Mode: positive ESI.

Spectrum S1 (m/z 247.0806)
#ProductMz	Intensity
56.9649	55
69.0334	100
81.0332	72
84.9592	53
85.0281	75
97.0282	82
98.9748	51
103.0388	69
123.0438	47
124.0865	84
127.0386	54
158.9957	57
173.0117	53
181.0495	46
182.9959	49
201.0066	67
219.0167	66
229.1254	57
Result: Best ion formula, uncertain: C10H15O7+. This scan alone may not settle the call. Elutes at 7.4 min.
Annotated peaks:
181.0495 C9H9O4+ (loss of CH6O3)
127.0386 C6H7O3+
123.0438 C7H7O2+
103.0388 C4H7O3+
97.0282 C5H5O2+
85.0281 C4H5O2+
81.0332 C5H5O+
69.0334 C4H5O+

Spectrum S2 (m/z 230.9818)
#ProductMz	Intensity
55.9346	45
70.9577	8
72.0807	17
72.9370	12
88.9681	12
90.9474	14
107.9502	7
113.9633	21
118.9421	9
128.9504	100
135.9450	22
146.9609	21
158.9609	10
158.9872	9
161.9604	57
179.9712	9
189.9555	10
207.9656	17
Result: Reads as inorganic or metal-containing ion. Elutes at 7.4 min.

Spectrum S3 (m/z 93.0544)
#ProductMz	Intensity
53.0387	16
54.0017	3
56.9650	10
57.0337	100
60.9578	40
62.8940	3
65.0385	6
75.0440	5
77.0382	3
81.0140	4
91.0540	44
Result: [M+H]+ of C3H8O3; a weak lead is Glycerol, OCC(O)CO or something close to it. Class: Organooxygen compounds. Elutes at 7.4 min.
Candidates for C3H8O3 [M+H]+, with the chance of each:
Glycerol, OCC(O)CO: 0.49
not listed: 0.51
Annotated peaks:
75.0440 C3H7O2+ (loss of H2O)
57.0337 C3H5O+ (loss of 2 H2O)

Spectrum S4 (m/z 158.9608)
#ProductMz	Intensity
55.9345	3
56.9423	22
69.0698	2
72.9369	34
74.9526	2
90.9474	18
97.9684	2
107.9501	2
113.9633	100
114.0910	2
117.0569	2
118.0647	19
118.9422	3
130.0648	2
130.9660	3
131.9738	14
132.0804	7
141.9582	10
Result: Reads as inorganic or metal-containing ion. Elutes at 7.4 min.

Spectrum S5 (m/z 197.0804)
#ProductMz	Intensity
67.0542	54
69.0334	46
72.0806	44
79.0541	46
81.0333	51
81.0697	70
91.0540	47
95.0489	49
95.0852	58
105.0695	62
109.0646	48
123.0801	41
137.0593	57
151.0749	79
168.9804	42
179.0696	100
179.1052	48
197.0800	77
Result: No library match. No formula scored well. Losses from the precursor: H2O to 179.0696, CH2O2 to 151.0749, C2H4O2 to 137.0593, C2H2O3 to 123.0801. Small ions: 151.0749 C9H11O2+, 123.0801 C8H11O+, 109.0646 C7H9O+, 105.0695 C8H9+, 95.0852 C7H11+, 95.0489 C6H7O+, 91.0540 C7H7+, 81.0697 C6H9+, 81.0333 C5H5O+, 79.0541 C6H7+, 69.0334 C4H5O+, 67.0542 C5H7+. Possible markers: 91.0540 (benzyl or tropylium). Elutes at 7.4 min.

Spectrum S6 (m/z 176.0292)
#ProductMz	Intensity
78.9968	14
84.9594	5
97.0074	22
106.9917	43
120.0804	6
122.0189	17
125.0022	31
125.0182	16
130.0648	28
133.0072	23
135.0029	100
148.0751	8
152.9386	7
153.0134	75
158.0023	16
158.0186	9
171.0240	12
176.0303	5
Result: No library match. No formula scored well. Elutes at 7.4 min.

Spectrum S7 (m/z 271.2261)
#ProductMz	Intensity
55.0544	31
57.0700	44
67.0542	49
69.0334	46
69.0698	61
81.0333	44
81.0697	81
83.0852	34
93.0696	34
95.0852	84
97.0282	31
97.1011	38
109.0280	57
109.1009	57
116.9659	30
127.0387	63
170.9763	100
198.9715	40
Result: The ion is C16H31O3+. Elutes at 7.4 min.
Annotated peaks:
109.1009 C8H13+
97.1011 C7H13+
97.0282 C5H5O2+
95.0852 C7H11+
93.0696 C7H9+
83.0852 C6H11+
81.0697 C6H9+
81.0333 C5H5O+
69.0698 C5H9+
69.0334 C4H5O+
67.0542 C5H7+
57.0700 C4H9+
55.0544 C4H7+

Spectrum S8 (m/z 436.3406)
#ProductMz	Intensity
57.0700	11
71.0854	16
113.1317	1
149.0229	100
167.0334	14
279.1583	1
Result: Ion C26H46NO4+, likely [M+NH4]+ of C26H42O4; structure open. Class: Benzene and substituted derivatives. Elutes at 7.5 min.
Candidates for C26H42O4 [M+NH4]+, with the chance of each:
Dinonyl phthalate, CCCCCCCCCOC(=O)c1ccccc1C(=O)OCCCCCCCCC: 0.11
Octyl decyl phthalate, CCCCCCCCCCOC(=O)c1ccccc1C(=O)OCCCCCCCC: 0.05
1-O-heptyl 2-O-undecyl benzene-1,2-dicarboxylate, CCCCCCCCCCCOC(=O)c1ccccc1C(=O)OCCCCCCC: 0.04
bis(2-ethylheptyl) benzene-1,2-dicarboxylate, CCCCCC(CC)COC(=O)c1ccccc1C(=O)OCC(CC)CCCCC: 0.03
not listed: 0.77
Annotated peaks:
167.0334 C8H7O4+
149.0229 C8H5O3+
71.0854 C5H11+
57.0700 C4H9+

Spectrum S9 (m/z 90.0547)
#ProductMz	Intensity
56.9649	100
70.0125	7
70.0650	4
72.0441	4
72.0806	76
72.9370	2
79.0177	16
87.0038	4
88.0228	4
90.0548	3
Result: The ion is C3H8NO2+. Some main peaks are unassigned, so the spectrum may be mixed. Elutes at 7.5 min.

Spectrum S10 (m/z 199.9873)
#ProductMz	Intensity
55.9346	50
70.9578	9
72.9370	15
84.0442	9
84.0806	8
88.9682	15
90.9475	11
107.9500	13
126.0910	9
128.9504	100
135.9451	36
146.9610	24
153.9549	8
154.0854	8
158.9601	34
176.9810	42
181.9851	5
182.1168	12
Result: Reads as iron adduct ion (FeC5H8N2O3+). Elutes at 7.5 min.

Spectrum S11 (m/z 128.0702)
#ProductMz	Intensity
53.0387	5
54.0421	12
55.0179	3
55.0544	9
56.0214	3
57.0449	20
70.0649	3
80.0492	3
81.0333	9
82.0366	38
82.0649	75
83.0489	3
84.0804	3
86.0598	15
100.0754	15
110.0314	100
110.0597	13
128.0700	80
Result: The ion is C6H10NO2+. Elutes at 7.5 min.

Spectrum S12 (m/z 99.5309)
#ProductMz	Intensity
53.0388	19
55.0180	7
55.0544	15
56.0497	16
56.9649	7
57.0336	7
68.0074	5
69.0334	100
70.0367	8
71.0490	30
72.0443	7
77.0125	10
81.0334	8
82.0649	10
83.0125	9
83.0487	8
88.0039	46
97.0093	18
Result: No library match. No formula scored well. Elutes at 7.5 min.

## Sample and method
Source: Mus musculus
Instrument: Q Exactive
Material: stomach tissue
Method: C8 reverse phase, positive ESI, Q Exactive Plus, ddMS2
Dataset: Mice GIMap Stomach Positive
